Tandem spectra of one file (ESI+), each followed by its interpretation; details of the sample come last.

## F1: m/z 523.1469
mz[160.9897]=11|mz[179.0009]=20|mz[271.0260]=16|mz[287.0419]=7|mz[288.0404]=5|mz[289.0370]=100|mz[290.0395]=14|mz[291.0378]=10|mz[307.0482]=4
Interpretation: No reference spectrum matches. Formula candidates: C23H28N2O10P+ 0.11. tR 2.6 min.

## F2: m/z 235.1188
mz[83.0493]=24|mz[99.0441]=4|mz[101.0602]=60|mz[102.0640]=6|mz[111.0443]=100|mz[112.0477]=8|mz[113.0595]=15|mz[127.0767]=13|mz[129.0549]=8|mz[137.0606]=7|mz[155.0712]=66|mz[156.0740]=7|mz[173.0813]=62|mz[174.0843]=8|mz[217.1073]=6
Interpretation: Tentatively 6-[2-(2-hydroxyethoxy)ethoxy]-6-oxohexanoic acid, O=C(O)CCCCC(=O)OCCOCCO (C10H18O6, [M+H]+). Estimated probability 0.51. tR 2.6 min.
Ranked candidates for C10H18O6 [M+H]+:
6-[2-(2-hydroxyethoxy)ethoxy]-6-oxohexanoic acid, O=C(O)CCCCC(=O)OCCOCCO (51%)
bis(2-hydroxyethyl) hexanedioate, O=C(CCCCC(=O)OCCO)OCCO (18%)
other (31%)

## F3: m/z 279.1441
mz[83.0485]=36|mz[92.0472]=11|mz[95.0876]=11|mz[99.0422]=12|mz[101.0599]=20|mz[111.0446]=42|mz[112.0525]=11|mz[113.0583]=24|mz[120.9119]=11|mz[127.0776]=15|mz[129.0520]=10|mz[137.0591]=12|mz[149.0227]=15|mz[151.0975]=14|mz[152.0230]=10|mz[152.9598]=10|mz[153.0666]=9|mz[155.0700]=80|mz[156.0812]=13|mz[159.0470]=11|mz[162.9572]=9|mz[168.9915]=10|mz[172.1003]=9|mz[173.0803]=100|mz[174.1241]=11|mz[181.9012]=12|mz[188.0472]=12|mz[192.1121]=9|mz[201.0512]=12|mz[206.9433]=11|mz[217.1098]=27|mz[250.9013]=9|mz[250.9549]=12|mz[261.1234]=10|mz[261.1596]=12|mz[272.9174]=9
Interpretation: Tentatively O=C(CCCCC(=O)OCCOCCO)OCCO or a related isomer (C12H22O7, [M+H]+). This scan alone may not settle the call. Estimated probability 0.50. tR 2.9 min.
Ranked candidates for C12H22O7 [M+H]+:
O=C(CCCCC(=O)OCCOCCO)OCCO (22%)
6-[2-[2-(2-hydroxyethoxy)ethoxy]ethoxy]-6-oxohexanoic acid, O=C(O)CCCCC(=O)OCCOCCOCCO (3%)
other (75%)

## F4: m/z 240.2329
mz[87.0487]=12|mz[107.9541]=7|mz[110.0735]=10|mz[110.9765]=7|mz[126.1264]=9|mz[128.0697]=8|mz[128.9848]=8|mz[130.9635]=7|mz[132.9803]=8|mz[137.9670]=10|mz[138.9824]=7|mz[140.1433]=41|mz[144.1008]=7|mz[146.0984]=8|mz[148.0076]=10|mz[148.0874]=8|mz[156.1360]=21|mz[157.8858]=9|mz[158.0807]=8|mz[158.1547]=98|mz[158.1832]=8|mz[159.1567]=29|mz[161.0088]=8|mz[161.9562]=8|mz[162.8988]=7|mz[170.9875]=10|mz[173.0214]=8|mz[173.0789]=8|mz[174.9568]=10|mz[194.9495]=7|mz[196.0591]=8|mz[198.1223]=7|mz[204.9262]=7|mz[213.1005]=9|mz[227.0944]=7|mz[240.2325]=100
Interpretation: Fragments: 158.1547 C9H20NO+, 140.1433 C9H18N+, 126.1264 C8H16N+. Ion formula probably C15H30NO+. Estimated probability 0.59. tR 3.0 min.

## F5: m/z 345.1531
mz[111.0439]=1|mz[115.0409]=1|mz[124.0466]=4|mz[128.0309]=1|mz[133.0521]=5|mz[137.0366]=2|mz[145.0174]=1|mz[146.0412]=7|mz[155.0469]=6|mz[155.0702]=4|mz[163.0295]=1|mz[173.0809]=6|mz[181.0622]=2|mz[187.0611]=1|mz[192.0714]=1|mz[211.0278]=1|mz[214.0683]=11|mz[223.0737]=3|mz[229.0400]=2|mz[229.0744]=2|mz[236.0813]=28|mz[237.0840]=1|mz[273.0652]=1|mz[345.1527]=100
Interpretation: Composition C14H26NaO8+; not identified further. This ion alone may not settle the call. tR 3.1 min.

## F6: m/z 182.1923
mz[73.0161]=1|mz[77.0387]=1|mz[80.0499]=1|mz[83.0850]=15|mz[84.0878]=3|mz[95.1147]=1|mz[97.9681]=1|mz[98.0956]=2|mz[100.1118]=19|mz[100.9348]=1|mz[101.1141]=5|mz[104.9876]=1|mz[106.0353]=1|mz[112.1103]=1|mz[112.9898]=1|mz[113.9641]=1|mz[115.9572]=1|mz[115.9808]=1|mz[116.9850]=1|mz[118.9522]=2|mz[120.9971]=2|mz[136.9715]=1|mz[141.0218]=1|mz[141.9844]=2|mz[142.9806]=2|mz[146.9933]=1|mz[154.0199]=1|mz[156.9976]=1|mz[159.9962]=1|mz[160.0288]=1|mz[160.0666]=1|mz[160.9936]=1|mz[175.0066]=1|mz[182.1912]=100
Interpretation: Ion formula probably C12H24N+. This scan alone may not settle the call. Estimated probability 0.84. tR 3.2 min.

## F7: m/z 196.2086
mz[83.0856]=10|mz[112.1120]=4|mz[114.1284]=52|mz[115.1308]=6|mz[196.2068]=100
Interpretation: Main product ions: 114.1284 C7H16N+, 83.0856 C6H11+. Likely N,N-Dicyclohexylmethylamine, CN(C1CCCCC1)C1CCCCC1 (C13H25N, [M+H]+). Class: Organonitrogen compounds. Estimated probability 0.88. tR 3.3 min.
Ranked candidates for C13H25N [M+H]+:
N,N-Dicyclohexylmethylamine, CN(C1CCCCC1)C1CCCCC1 (88%)
N-hept-6-enylcyclohexanamine, C=CCCCCCNC1CCCCC1 (5%)
other (7%)

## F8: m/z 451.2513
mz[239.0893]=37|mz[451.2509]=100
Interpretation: Tentatively nonaethylene glycol monomethyl ether, COCCOCCOCCOCCOCCOCCOCCOCCOCCO (C19H40O10, [M+Na]+). Class: Organooxygen compounds. This ion alone may not settle the call. Estimated probability 0.64. tR 3.3 min.

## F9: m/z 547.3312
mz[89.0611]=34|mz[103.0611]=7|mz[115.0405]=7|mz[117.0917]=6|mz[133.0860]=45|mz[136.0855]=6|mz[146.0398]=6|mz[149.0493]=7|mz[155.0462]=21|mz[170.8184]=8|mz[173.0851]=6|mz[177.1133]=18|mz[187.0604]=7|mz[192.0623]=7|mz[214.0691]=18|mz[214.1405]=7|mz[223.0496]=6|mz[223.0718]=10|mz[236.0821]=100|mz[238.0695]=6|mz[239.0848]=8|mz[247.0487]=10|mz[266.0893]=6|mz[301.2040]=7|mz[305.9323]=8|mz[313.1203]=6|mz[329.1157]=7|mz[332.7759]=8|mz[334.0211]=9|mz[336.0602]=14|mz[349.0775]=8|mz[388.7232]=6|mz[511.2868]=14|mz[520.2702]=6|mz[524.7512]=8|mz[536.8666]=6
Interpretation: Ion formula probably C24H51O13+. This ion alone may not settle the call. Estimated probability 0.83. tR 3.3 min.

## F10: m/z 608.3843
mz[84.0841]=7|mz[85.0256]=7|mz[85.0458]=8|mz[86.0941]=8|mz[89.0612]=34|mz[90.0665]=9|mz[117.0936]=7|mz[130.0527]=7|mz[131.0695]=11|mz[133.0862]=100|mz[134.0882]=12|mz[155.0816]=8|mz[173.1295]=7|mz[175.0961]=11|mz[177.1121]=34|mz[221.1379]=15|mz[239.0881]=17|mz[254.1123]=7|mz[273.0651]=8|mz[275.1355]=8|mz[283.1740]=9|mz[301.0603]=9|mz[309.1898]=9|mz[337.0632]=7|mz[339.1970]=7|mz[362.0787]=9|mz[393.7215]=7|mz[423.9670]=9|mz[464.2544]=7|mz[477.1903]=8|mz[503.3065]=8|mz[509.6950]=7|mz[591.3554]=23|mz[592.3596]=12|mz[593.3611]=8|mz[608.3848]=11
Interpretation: Fragment formulas: 591.3554 C26H55O14+, 177.1121 C8H17O4+, 133.0862 C6H13O3+, 89.0612 C4H9O2+. Likely HO-PEG13-OH, OCCOCCOCCOCCOCCOCCOCCOCCOCCOCCOCCOCCOCCO (C26H54O14, [M+NH4]+). Estimated probability 0.76. tR 3.4 min.
Ranked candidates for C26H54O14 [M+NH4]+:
HO-PEG13-OH, OCCOCCOCCOCCOCCOCCOCCOCCOCCOCCOCCOCCOCCO (76%)
other (24%)

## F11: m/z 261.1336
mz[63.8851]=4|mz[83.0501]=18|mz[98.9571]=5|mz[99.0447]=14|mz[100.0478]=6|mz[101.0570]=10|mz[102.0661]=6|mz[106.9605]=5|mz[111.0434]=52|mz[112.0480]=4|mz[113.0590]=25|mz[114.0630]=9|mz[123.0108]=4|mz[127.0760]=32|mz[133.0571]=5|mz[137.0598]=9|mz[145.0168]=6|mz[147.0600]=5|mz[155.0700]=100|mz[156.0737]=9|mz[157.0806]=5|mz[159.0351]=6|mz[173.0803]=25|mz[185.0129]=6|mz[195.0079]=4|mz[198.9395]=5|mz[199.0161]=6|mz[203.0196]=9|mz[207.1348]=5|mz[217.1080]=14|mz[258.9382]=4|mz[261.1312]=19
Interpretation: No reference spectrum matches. Formula candidates: C12H21O6+ 0.64; C13H17N4O2+ 0.31. Top candidate: [M+H]+ of C12H20O6. Under C12H21O6+: fragments: 173.0803 C8H13O4+, 155.0700 C8H11O3+, 127.0760 C7H11O2+, 113.0590 C6H9O2+, 111.0434 C6H7O2+, 83.0501 C5H7O+. tR 3.4 min.

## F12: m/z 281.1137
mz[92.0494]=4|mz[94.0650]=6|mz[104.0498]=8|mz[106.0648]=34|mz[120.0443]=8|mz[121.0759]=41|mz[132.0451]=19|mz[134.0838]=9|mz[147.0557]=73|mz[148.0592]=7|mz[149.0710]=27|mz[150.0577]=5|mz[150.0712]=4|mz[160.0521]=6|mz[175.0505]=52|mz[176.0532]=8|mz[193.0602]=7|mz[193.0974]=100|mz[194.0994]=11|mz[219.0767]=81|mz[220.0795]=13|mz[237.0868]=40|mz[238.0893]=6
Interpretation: Fragments: 219.0767 C11H11N2O3+, 193.0974 C10H13N2O2+, 147.0557 C8H7N2O+. Ion C13H17N2O5+, likely [M+H]+ of C13H16N2O5; structure open. Estimated probability 0.74. tR 3.5 min.
Ranked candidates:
Cc1ccc(NC(=O)OCCO)cc1NC(=O)OCCO as [M+H-H2O]+ (11%)
C=COC(=O)Nc1cc(NC(=O)OCCO)ccc1C as [M+H]+ (in silico) (3%)
other (86%)

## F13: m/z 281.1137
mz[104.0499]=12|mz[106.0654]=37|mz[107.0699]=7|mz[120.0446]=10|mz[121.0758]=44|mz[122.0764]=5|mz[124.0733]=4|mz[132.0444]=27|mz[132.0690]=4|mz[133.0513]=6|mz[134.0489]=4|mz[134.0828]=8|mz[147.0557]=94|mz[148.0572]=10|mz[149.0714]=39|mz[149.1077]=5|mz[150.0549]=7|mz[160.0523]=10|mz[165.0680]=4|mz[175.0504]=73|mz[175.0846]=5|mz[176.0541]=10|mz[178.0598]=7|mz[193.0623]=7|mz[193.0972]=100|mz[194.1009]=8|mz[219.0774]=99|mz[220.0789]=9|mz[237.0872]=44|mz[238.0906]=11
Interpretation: Main product ions: 219.0774 C11H11N2O3+, 193.0972 C10H13N2O2+, 175.0504 C9H7N2O2+, 147.0557 C8H7N2O+. Ion C13H17N2O5+, likely [M+H]+ of C13H16N2O5; structure open. Estimated probability 0.74. tR 3.5 min.
Ranked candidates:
Cc1ccc(NC(=O)OCCO)cc1NC(=O)OCCO as [M+H-H2O]+ (11%)
C=COC(=O)Nc1cc(NC(=O)OCCO)ccc1C as [M+H]+ (in silico) (3%)
other (86%)

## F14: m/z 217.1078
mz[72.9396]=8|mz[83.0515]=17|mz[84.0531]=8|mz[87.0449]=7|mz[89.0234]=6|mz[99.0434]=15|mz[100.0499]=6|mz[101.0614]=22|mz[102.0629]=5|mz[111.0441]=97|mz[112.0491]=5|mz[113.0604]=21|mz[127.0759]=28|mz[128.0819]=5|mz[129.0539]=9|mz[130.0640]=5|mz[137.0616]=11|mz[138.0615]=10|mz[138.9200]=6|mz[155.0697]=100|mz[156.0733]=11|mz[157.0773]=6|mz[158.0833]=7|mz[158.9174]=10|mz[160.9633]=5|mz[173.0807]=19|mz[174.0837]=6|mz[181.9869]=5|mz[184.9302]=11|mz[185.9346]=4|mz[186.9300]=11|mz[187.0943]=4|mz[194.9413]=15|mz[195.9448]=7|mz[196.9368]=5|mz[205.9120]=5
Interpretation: Assigned ions: 155.0697 C8H11O3+, 127.0759 C7H11O2+, 111.0441 C6H7O2+. Tentatively Lactone G (AA-DEG), O=C1CCCCC(=O)OCCOCCO1 or a related isomer (C10H16O5, [M+H]+). Estimated probability 0.52. tR 3.6 min.
Ranked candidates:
Lactone G (AA-DEG), O=C1CCCCC(=O)OCCOCCO1 as [M+H]+ (15%)
bis(2-hydroxyethyl) hexanedioate, O=C(CCCCC(=O)OCCO)OCCO as [M+H-H2O]+ (15%)
other (70%)

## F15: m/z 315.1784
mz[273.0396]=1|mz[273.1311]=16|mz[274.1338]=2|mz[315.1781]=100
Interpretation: Ion formula probably C14H28NaO6+. Estimated probability 0.54. tR 3.7 min.

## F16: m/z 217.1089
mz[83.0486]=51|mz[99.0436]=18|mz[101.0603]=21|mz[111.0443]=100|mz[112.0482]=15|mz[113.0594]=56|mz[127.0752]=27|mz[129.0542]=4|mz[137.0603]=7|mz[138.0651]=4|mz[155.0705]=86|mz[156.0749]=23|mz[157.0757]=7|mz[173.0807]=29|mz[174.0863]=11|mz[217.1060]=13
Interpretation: Peaks explained: 155.0705 C8H11O3+, 111.0443 C6H7O2+. Tentatively Lactone G (AA-DEG), O=C1CCCCC(=O)OCCOCCO1 or a related isomer (C10H16O5, [M+H]+). Estimated probability 0.54. tR 3.8 min.
Ranked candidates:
Lactone G (AA-DEG), O=C1CCCCC(=O)OCCOCCO1 as [M+H]+ (16%)
bis(2-hydroxyethyl) hexanedioate, O=C(CCCCC(=O)OCCO)OCCO as [M+H-H2O]+ (16%)
other (68%)

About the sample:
Acquired on: maXis
Study design: Background analysis of catchall buccal swabs, run without human sample material, to characterise chemical background from the swab itself. Swab extracts and zero-volume injections were analysed by positive-mode LC-MS/MS.
Sample metadata: run type: blank; method: C18 reversed phase, positive mode, LC-MS/MS, maXis Impact
Title: Swab background analysis of catchall buccal swabs
